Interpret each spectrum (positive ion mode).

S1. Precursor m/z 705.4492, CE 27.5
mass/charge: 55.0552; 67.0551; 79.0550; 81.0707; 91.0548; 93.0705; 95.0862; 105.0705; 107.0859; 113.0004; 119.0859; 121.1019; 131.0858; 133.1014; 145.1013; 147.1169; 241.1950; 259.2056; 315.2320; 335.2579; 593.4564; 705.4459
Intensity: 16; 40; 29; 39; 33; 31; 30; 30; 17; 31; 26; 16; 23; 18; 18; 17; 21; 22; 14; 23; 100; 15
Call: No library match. No confident formula. Fragments with one fitting formula: 147.1169 C11H15+, 145.1013 C11H13+, 133.1014 C10H13+, 131.0858 C10H11+, 121.1019 C9H13+, 119.0859 C9H11+, 107.0859 C8H11+, 105.0705 C8H9+, 95.0862 C7H11+, 93.0705 C7H9+, 91.0548 C7H7+, 79.0550 C6H7+. Commonly read as 91.0548 (benzyl or tropylium), though other structures fit.

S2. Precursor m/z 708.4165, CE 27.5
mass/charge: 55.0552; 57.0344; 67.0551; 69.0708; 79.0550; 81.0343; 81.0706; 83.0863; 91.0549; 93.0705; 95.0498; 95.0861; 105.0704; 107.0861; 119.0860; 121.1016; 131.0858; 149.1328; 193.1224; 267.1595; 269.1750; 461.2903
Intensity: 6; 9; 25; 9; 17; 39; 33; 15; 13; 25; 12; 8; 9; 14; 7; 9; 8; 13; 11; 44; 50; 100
ion: C4H7+; C3H5O+; C5H7+; C5H9+; C6H7+; C5H5O+; C6H9+; C6H11+; C7H7+; C7H9+; C6H7O+; C7H11+; C8H9+; C8H11+; C9H11+; C9H13+; C10H11+; C11H17+; C12H17O2+; C15H23O4+; C15H25O4+; -
Call: Ion formula probably C34H62NO14+.

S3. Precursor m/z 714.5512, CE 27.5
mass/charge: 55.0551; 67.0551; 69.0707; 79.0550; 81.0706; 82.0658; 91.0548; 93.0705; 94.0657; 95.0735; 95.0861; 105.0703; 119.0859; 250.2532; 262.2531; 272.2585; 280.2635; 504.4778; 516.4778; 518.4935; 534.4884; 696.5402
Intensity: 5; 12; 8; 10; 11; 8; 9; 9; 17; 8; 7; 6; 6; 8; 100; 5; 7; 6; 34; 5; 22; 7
ion: C4H7+; C5H7+; C5H9+; C6H7+; C6H9+; C5H8N+; C7H7+; C7H9+; C6H8N+; -; C7H11+; C8H9+; C9H11+; C17H32N+; C18H32N+; C16H34NO2+; C18H34NO+; C33H62NO2+; C34H62NO2+; C34H64NO2+; C34H64NO3+; C40H74NO8+ (H2O lost)
Call: Tentatively the lipid HexCer 34:2;O3 (C40H75NO9, [M+H]+).

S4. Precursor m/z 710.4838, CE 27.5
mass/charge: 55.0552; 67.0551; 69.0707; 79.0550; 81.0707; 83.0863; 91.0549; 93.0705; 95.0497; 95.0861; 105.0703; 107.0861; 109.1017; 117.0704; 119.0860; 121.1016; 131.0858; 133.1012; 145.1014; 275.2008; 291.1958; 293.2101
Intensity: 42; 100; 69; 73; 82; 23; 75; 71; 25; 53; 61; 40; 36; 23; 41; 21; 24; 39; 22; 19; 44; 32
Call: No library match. No confident formula. Fragments with one fitting formula: 145.1014 C11H13+, 133.1012 C10H13+, 131.0858 C10H11+, 121.1016 C9H13+, 119.0860 C9H11+, 117.0704 C9H9+, 109.1017 C8H13+, 107.0861 C8H11+, 105.0703 C8H9+, 95.0861 C7H11+, 95.0497 C6H7O+, 93.0705 C7H9+, 91.0549 C7H7+. Commonly read as 91.0549 (benzyl or tropylium), though other structures fit.

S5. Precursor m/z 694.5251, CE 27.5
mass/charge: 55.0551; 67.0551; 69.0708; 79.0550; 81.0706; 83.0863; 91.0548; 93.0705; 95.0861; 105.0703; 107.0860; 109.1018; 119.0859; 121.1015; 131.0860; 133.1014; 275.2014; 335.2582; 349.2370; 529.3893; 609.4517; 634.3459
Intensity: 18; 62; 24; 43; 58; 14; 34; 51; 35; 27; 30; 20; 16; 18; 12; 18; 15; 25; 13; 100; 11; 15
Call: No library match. No confident formula. Fragments with one fitting formula: 133.1014 C10H13+, 131.0860 C10H11+, 121.1015 C9H13+, 119.0859 C9H11+, 109.1018 C8H13+, 107.0860 C8H11+, 105.0703 C8H9+, 95.0861 C7H11+, 93.0705 C7H9+, 91.0548 C7H7+. Commonly read as 91.0548 (benzyl or tropylium), though other structures fit.

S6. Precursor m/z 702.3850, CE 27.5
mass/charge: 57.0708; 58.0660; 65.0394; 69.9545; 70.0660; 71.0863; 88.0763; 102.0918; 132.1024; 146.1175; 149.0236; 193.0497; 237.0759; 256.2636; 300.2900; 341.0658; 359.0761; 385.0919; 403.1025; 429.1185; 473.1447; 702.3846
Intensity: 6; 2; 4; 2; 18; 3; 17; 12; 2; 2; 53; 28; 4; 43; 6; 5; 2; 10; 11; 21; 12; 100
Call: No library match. Formula candidates: C38H56NO11+ (82% of fragment height). If C38H56NO11+: fragment formulas: 473.1447 C24H25O10+, 429.1185 C22H21O9+, 403.1025 C20H19O9+, 385.0919 C20H17O8+, 359.0761 C18H15O8+, 341.0658 C18H13O7+, 300.2900 C18H38NO2+, 256.2636 C16H34NO+, 237.0759 C12H13O5+, 193.0497 C10H9O4+, 149.0236 C8H5O3+, 146.1175 C7H16NO2+, 102.0918 C5H12NO+, 88.0763 C4H10NO+, 71.0863 C5H11+, 70.0660 C4H8N+, 65.0394 C5H5+, 57.0708 C4H9+.

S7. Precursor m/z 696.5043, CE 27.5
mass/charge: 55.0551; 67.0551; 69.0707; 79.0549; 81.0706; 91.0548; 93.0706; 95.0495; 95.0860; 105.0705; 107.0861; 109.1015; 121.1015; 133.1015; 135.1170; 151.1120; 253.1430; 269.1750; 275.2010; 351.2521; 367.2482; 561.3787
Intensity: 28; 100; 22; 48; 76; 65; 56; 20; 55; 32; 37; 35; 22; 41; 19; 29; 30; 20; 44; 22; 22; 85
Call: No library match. No confident formula. Fragments with one fitting formula: 151.1120 C10H15O+, 135.1170 C10H15+, 133.1015 C10H13+, 121.1015 C9H13+, 109.1015 C8H13+, 107.0861 C8H11+, 105.0705 C8H9+, 95.0860 C7H11+, 95.0495 C6H7O+, 93.0706 C7H9+, 91.0548 C7H7+, 79.0549 C6H7+. Commonly read as 91.0548 (benzyl or tropylium), though other structures fit.

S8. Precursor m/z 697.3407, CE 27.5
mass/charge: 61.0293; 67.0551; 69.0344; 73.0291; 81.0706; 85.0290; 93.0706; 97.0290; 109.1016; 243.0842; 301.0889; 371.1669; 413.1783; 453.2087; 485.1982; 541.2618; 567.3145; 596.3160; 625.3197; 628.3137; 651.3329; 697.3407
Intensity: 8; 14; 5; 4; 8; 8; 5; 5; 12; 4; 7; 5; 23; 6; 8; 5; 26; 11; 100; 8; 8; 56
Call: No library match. Formula candidates: C30H53N2O16+ (82% of fragment height). Fragments with one fitting formula: 109.1016 C8H13+, 97.0290 C5H5O2+, 85.0290 C4H5O2+, 81.0706 C6H9+.

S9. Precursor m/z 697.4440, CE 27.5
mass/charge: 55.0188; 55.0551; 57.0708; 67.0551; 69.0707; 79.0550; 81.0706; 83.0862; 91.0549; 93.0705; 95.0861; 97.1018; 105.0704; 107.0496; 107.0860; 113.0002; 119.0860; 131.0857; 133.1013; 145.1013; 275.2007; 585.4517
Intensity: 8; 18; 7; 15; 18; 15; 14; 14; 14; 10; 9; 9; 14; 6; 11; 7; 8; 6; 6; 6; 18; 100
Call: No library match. Formula candidates: C38H66O9P+ (66% of fragment height). Fragments with one fitting formula: 145.1013 C11H13+, 133.1013 C10H13+, 131.0857 C10H11+, 119.0860 C9H11+, 107.0860 C8H11+, 107.0496 C7H7O+, 105.0704 C8H9+, 97.1018 C7H13+, 95.0861 C7H11+, 93.0705 C7H9+, 91.0549 C7H7+, 83.0862 C6H11+.

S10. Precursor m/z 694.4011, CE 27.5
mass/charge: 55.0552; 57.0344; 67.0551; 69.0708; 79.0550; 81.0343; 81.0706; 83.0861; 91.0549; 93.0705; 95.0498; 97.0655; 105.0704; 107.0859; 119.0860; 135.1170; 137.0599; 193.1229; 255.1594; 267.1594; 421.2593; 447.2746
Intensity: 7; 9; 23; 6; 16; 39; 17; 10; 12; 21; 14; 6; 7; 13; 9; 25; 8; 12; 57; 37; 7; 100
ion: C4H7+; C3H5O+; C5H7+; C5H9+; C6H7+; C5H5O+; C6H9+; C6H11+; C7H7+; C7H9+; C6H7O+; C6H9O+; C8H9+; C8H11+; C9H11+; C10H15+; C8H9O2+; C12H17O2+; C14H23O4+; C15H23O4+; -; -
Call: Likely formula C33H56O14 ([M+NH4]+, ion C33H60NO14+).

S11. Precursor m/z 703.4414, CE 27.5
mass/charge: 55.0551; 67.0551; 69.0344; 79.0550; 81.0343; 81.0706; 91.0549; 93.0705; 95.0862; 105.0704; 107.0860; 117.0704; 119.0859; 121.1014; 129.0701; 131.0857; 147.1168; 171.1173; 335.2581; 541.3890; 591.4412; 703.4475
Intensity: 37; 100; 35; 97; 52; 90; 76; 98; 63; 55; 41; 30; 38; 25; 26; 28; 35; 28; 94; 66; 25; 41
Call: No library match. No confident formula. Mass differences fit C6H10O5 to 541.3890. Fragments with one fitting formula: 171.1173 C13H15+, 147.1168 C11H15+, 131.0857 C10H11+, 129.0701 C10H9+, 121.1014 C9H13+, 119.0859 C9H11+, 117.0704 C9H9+, 107.0860 C8H11+, 105.0704 C8H9+, 95.0862 C7H11+, 93.0705 C7H9+, 91.0549 C7H7+. Commonly read as 91.0549 (benzyl or tropylium), though other structures fit.

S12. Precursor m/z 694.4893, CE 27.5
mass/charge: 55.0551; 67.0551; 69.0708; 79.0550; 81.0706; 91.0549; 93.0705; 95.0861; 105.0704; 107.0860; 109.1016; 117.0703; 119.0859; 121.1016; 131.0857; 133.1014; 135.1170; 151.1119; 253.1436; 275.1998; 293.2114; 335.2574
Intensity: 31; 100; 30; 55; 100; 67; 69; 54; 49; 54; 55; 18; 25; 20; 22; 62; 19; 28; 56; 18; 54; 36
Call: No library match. No confident formula. Fragments with one fitting formula: 151.1119 C10H15O+, 135.1170 C10H15+, 133.1014 C10H13+, 131.0857 C10H11+, 121.1016 C9H13+, 119.0859 C9H11+, 117.0703 C9H9+, 109.1016 C8H13+, 107.0860 C8H11+, 105.0704 C8H9+, 95.0861 C7H11+, 93.0705 C7H9+, 91.0549 C7H7+. Commonly read as 91.0549 (benzyl or tropylium), though other structures fit.

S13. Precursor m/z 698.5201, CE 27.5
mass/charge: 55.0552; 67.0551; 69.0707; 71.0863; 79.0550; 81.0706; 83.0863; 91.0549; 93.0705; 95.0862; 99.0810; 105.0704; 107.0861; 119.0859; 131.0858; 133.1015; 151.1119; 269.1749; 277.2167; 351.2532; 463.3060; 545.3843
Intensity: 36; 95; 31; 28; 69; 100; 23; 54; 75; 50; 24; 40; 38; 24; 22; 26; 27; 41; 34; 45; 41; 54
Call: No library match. No confident formula. Fragments with one fitting formula: 151.1119 C10H15O+, 133.1015 C10H13+, 131.0858 C10H11+, 119.0859 C9H11+, 107.0861 C8H11+, 105.0704 C8H9+, 99.0810 C6H11O+, 95.0862 C7H11+, 93.0705 C7H9+, 91.0549 C7H7+. Commonly read as 91.0549 (benzyl or tropylium), though other structures fit.

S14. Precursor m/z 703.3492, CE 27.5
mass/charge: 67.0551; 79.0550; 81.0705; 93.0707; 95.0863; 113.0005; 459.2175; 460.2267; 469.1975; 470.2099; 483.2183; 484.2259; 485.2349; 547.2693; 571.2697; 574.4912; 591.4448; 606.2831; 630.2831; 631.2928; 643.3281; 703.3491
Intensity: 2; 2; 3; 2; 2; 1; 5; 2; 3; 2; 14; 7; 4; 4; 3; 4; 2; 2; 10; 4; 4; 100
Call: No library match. No confident formula. Mass differences fit C2H4O2 to 643.3281. Fragments with one fitting formula: 81.0705 C6H9+.

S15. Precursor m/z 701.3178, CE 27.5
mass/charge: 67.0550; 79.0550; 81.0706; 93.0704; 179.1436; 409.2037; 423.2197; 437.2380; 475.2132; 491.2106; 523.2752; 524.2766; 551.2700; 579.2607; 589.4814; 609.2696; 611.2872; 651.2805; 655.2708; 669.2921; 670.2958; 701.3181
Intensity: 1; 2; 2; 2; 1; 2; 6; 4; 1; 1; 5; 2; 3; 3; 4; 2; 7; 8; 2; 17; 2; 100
ion: C5H7+; C6H7+; C6H9+; C7H9+; C12H19O+; C26H25N4O+; C27H27N4O+; -; -; -; C37H35N2O+; -; -; -; -; C32H39N3O9+•; C35H39N4O6+ (C3H6O3 lost); C37H39N4O7+ (CH6O2 lost); -; C37H41N4O8+ (CH4O lost); -; C38H45N4O9+ precursor
Call: Likely formula C38H44N4O9 ([M+H]+, ion C38H45N4O9+). Likely class: Tetrapyrroles and derivatives.

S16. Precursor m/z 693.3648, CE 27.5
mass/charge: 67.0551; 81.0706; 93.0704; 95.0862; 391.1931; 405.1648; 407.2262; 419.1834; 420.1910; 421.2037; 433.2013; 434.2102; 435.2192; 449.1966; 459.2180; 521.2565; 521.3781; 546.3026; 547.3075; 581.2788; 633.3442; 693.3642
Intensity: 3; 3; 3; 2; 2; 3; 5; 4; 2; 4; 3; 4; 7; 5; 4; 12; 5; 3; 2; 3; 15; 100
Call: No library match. No confident formula. Mass differences fit C2H4O2 to 633.3442, C6H10O4 to 547.3075. Fragments with one fitting formula: 95.0862 C7H11+, 93.0704 C7H9+.

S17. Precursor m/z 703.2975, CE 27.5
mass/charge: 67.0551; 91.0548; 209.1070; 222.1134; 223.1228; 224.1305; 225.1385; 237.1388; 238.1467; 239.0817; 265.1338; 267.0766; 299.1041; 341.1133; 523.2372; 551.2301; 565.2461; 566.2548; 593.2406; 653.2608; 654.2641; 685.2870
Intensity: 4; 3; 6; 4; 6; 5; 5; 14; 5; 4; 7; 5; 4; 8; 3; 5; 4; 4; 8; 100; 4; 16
ion: -; -; C14H13N2+; -; C15H15N2+; -; C15H17N2+; C16H17N2+; -; -; C17H17N2O+; C15H11N2O3+; -; C18H17N2O5+; -; -; -; C35H36NO6+; -; C36H37N4O8+ (CH6O2 lost); -; C37H41N4O9+ (H2O lost)
Call: Likely formula C37H42N4O10 ([M+H]+, ion C37H43N4O10+).
Candidates for C37H42N4O10 [M+H]+, with the chance of each: CCC1c2cc3[nH]c(c(C(=O)C(=O)OC)c4nc(cc5[nH]c(cc(n2)C1C)c(C(C)=O)c5C)C(C)(O)C4(O)CCC(=O)OC)c(C(=O)OC)c3C: 16% | CCC1(O)c2cc3[nH]c(c(C(=O)C(=O)OC)c4nc(cc5[nH]c(cc(n2)C1(C)O)c(C(C)=O)c5C)C(C)C4CCC(=O)OC)c(C(=O)OC)c3C: 10% | not listed: 74%

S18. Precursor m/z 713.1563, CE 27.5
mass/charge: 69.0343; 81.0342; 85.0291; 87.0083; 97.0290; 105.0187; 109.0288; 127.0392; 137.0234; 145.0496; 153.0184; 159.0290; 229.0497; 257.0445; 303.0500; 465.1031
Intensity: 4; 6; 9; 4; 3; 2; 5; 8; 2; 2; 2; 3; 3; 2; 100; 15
ion: C4H5O+; C5H5O+; C4H5O2+; -; -; -; C6H5O2+; C6H7O3+; -; -; -; -; -; -; C15H11O7+; C21H21O12+
Call: Tentatively O=C(O)CC(=O)OCC1OC(Oc2c(-c3ccc(OC4OC(CO)C(O)C(O)C4O)c(O)c3)oc3cc(O)cc(O)c3c2=O)C(O)C(O)C1O or a related isomer (C30H32O20, [M+H]+).
Candidates for C30H32O20 [M+H]+, with the chance of each: O=C(O)CC(=O)OCC1OC(Oc2c(-c3ccc(OC4OC(CO)C(O)C(O)C4O)c(O)c3)oc3cc(O)cc(O)c3c2=O)C(O)C(O)C1O: 12% | not listed: 88%

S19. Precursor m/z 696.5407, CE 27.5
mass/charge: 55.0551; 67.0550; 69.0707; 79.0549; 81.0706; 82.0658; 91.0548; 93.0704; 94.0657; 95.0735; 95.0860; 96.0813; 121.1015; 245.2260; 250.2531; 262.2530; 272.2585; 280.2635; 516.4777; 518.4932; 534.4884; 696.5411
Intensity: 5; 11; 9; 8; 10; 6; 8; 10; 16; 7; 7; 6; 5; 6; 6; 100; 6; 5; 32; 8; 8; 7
ion: C4H7+; C5H7+; C5H9+; C6H7+; C6H9+; C5H8N+; C7H7+; C7H9+; C6H8N+; -; C7H11+; C6H10N+; C9H13+; C18H29+; C17H32N+; C18H32N+; C16H34NO2+; C18H34NO+; C34H62NO2+; C34H64NO2+; C34H64NO3+; C40H74NO8+ precursor
Call: Tentatively the lipid HexCer 34:3;O2 (C40H73NO8, [M+H]+).

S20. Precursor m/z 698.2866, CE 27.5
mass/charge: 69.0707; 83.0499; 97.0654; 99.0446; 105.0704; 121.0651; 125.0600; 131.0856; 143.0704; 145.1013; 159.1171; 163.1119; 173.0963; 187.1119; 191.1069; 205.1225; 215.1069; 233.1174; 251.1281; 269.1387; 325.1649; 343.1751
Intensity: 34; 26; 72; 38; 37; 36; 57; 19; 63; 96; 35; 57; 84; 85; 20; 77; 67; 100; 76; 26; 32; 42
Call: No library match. Formula candidates: C29H48NO18+ (96% of fragment height). The first would be C29H44O18 as [M+NH4]+. If C29H48NO18+: peaks explained: 343.1751 C17H27O7+, 325.1649 C17H25O6+, 269.1387 C14H21O5+, 251.1281 C14H19O4+, 233.1174 C14H17O3+, 215.1069 C14H15O2+, 205.1225 C13H17O2+, 191.1069 C12H15O2+, 187.1119 C13H15O+, 173.0963 C12H13O+, 163.1119 C11H15O+, 159.1171 C12H15+, 145.1013 C11H13+, 143.0704 C7H11O3+, 131.0856 C10H11+, 125.0600 C7H9O2+, 121.0651 C8H9O+, 105.0704 C8H9+, 99.0446 C5H7O2+, 97.0654 C6H9O+, 83.0499 C5H7O+, 69.0707 C5H9+.

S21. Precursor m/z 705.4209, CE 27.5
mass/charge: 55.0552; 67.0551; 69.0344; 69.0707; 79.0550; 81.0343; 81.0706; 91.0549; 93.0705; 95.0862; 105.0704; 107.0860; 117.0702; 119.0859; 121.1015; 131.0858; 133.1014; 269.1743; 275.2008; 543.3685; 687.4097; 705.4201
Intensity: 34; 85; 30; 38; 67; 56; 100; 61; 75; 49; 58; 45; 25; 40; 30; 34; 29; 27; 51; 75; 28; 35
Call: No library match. No confident formula. Mass differences fit C6H10O5 to 543.3685. Fragments with one fitting formula: 133.1014 C10H13+, 131.0858 C10H11+, 121.1015 C9H13+, 119.0859 C9H11+, 117.0702 C9H9+, 107.0860 C8H11+, 105.0704 C8H9+, 95.0862 C7H11+, 93.0705 C7H9+, 91.0549 C7H7+. Commonly read as 91.0549 (benzyl or tropylium), though other structures fit.

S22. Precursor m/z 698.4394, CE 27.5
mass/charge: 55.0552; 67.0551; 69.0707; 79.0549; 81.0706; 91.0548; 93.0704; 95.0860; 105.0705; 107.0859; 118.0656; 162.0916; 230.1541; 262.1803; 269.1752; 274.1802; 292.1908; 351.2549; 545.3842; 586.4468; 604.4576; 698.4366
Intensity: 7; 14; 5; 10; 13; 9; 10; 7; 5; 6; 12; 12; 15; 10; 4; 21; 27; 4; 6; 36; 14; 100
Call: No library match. Formula candidates: C37H65NO9P+ (82% of fragment height). The first would be C37H64NO9P as [M+H]+. If C37H65NO9P+: fragments: 604.4576 C36H62NO6+, 586.4468 C36H60NO5+, 292.1908 C17H26NO3+, 274.1802 C17H24NO2+, 269.1752 C15H25O4+, 262.1803 C16H24NO2+, 230.1541 C15H20NO+, 162.0916 C10H12NO+, 118.0656 C8H8N+, 107.0859 C8H11+, 105.0705 C8H9+, 95.0860 C7H11+, 93.0704 C7H9+, 91.0548 C7H7+, 81.0706 C6H9+, 79.0549 C6H7+, 69.0707 C5H9+, 67.0551 C5H7+, 55.0552 C4H7+.

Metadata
Species named by the depositors: Robinia pseudoacacia
Mass spectrometer: Q Exactive
Title: Reference metabolome of Robinia pseudoacacia, several tissues, redundant spectra removed
